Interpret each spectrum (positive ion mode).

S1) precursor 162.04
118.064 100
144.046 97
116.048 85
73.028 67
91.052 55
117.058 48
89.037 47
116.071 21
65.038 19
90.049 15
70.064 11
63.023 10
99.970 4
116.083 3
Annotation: Unassigned. Eluted at 6.7 min.

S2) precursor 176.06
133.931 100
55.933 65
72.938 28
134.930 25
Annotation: Reads as inorganic or metal-containing ion. A better scan would help confirm this. Estimated probability 0.78. Eluted at 6.7 min.

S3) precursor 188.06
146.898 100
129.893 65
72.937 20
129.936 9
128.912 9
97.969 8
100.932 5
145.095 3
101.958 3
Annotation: Reads as inorganic or metal-containing ion. Estimated probability 0.80. Eluted at 6.7 min.

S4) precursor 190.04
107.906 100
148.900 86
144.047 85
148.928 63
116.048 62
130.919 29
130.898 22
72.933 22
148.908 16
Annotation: Reads as inorganic or metal-containing ion. A better scan would help confirm this. Estimated probability 0.78. Eluted at 6.7 min.

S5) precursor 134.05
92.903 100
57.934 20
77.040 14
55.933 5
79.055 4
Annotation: Reads as inorganic or metal-containing ion. A better scan would help confirm this. Estimated probability 0.78. Eluted at 6.7 min.

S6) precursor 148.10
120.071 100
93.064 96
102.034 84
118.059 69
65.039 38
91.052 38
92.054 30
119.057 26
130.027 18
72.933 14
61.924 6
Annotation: Reads as inorganic or metal-containing ion. A better scan would help confirm this. Estimated probability 0.78. Eluted at 6.7 min.

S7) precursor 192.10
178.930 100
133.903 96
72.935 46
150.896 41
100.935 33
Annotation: Reads as inorganic or metal-containing ion. A better scan would help confirm this. Estimated probability 0.78. Eluted at 6.7 min.

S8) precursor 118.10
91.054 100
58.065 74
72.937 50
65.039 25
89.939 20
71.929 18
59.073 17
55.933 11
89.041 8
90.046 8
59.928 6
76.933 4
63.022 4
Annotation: Unassigned. Eluted at 6.7 min.

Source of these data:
Mass spectrometer: ABI Sciex 5600 TripleTOF
Preparation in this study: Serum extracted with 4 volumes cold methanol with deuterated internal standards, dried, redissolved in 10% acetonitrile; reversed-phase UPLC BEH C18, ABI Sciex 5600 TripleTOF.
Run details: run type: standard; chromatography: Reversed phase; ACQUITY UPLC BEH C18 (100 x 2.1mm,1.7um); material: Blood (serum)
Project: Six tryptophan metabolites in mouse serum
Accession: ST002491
